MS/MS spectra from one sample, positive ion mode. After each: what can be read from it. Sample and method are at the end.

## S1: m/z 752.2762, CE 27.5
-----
Mz 53.039 | RelativeIntensity 2
Mz 57.034 | RelativeIntensity 2
Mz 81.034 | RelativeIntensity 3
Mz 85.029 | RelativeIntensity 3
Mz 99.045 | RelativeIntensity 7 | assignment C5H7O2+
Mz 107.050 | RelativeIntensity 5 | assignment C7H7O+
Mz 109.029 | RelativeIntensity 11 | assignment C6H5O2+
Mz 117.055 | RelativeIntensity 4 | assignment C5H9O3+
Mz 127.039 | RelativeIntensity 9 | assignment C6H7O3+
Mz 132.045 | RelativeIntensity 6
Mz 135.080 | RelativeIntensity 3
Mz 163.075 | RelativeIntensity 5 | assignment C10H11O2+
Mz 167.070 | RelativeIntensity 10 | assignment C9H11O3+
Mz 178.050 | RelativeIntensity 100 | assignment C9H8NO3+
Mz 183.065 | RelativeIntensity 4 | assignment C9H11O4+
Mz 193.086 | RelativeIntensity 3
Mz 195.102 | RelativeIntensity 4 | assignment C11H15O3+
Mz 201.076 | RelativeIntensity 2
Mz 213.112 | RelativeIntensity 6 | assignment C11H17O4+
Mz 219.102 | RelativeIntensity 2
Mz 287.149 | RelativeIntensity 5 | assignment C14H23O6+
Mz 345.118 | RelativeIntensity 4
Mz 395.170 | RelativeIntensity 6 | assignment C20H27O8+
-----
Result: Tentative composition C35H46NO17+. Estimated probability 0.58.

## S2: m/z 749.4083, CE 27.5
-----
Mz 55.055 | RelativeIntensity 2 | assignment C4H7+
Mz 57.034 | RelativeIntensity 2 | assignment C3H5O+
Mz 61.029 | RelativeIntensity 5 | assignment C2H5O2+
Mz 67.055 | RelativeIntensity 6 | assignment C5H7+
Mz 69.034 | RelativeIntensity 2 | assignment C4H5O+
Mz 69.071 | RelativeIntensity 2 | assignment C5H9+
Mz 73.029 | RelativeIntensity 2 | assignment C3H5O2+
Mz 79.055 | RelativeIntensity 5 | assignment C6H7+
Mz 81.034 | RelativeIntensity 2 | assignment C5H5O+
Mz 81.071 | RelativeIntensity 5 | assignment C6H9+
Mz 83.050 | RelativeIntensity 1 | assignment C5H7O+
Mz 85.029 | RelativeIntensity 4 | assignment C4H5O2+
Mz 91.040 | RelativeIntensity 2 | assignment C3H7O3+
Mz 91.055 | RelativeIntensity 3 | assignment C7H7+
Mz 93.070 | RelativeIntensity 6 | assignment C7H9+
Mz 95.050 | RelativeIntensity 1 | assignment C6H7O+
Mz 95.086 | RelativeIntensity 2 | assignment C7H11+
Mz 97.029 | RelativeIntensity 4 | assignment C5H5O2+
Mz 97.065 | RelativeIntensity 1 | assignment C6H9O+
Mz 97.102 | RelativeIntensity 1 | assignment C7H13+
Mz 101.024 | RelativeIntensity 2 | assignment C4H5O3+
Mz 105.070 | RelativeIntensity 3 | assignment C8H9+
Mz 107.086 | RelativeIntensity 4 | assignment C8H11+
Mz 109.029 | RelativeIntensity 1 | assignment C6H5O2+
Mz 109.102 | RelativeIntensity 1 | assignment C8H13+
Mz 119.086 | RelativeIntensity 2 | assignment C9H11+
Mz 121.102 | RelativeIntensity 1 | assignment C9H13+
Mz 133.101 | RelativeIntensity 1 | assignment C10H13+
Mz 135.117 | RelativeIntensity 5 | assignment C10H15+
Mz 145.102 | RelativeIntensity 1 | assignment C11H13+
Mz 184.074 | RelativeIntensity 2 | assignment C9H12O4+•
Mz 243.084 | RelativeIntensity 3 | assignment C9H16NaO6+
Mz 333.204 | RelativeIntensity 2 | assignment C18H30NaO4+
Mz 439.194 | RelativeIntensity 11 | assignment C20H32NaO9+
Mz 551.281 | RelativeIntensity 5
Mz 749.408 | RelativeIntensity 100 | assignment C38H62NaO13+ precursor
-----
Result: Tentative composition C38H62NaO13+. Estimated probability 0.63.

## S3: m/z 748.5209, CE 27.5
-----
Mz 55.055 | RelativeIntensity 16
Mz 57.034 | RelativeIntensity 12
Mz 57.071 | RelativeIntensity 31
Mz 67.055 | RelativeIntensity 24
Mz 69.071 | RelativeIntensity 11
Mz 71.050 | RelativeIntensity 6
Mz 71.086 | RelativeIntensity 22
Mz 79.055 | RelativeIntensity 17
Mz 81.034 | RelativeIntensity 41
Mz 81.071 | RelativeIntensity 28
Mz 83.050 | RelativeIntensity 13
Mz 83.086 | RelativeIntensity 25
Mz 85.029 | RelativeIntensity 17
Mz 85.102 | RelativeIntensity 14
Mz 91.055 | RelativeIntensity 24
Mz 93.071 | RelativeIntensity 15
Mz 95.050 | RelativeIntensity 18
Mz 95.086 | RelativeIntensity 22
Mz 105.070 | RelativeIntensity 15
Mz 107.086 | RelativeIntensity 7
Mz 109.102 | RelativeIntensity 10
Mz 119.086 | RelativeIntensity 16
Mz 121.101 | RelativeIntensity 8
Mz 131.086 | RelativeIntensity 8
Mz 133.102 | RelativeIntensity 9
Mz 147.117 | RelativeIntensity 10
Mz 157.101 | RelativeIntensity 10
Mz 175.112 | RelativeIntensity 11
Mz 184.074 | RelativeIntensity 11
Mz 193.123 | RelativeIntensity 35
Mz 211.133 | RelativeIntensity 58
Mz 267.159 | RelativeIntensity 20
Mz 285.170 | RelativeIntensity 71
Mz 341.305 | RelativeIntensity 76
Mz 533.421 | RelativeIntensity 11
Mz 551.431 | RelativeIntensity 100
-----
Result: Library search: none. Formula candidates: C39H74NO12+, score 0.51. Under C39H74NO12+: peaks explained: 551.431 C33H59O6+, 341.305 C21H41O3+, 285.170 C15H25O5+, 267.159 C15H23O4+, 211.133 C12H19O3+, 193.123 C12H17O2+, 175.112 C12H15O+, 157.101 C12H13+, 147.117 C11H15+, 133.102 C10H13+, 131.086 C10H11+, 121.101 C9H13+, 119.086 C9H11+, 109.102 C8H13+, 107.086 C8H11+, 105.070 C8H9+, 95.086 C7H11+, 95.050 C6H7O+, 93.071 C7H9+, 91.055 C7H7+, 85.102 C6H13+, 85.029 C4H5O2+, 83.086 C6H11+, 83.050 C5H7O+, 81.071 C6H9+, 81.034 C5H5O+, 79.055 C6H7+, 71.086 C5H11+, 71.050 C4H7O+, 69.071 C5H9+, 67.055 C5H7+, 57.071 C4H9+, 57.034 C3H5O+, 55.055 C4H7+.

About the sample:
Study organism: Syzygium hancei
Mass spectrometer: Q Exactive
Study: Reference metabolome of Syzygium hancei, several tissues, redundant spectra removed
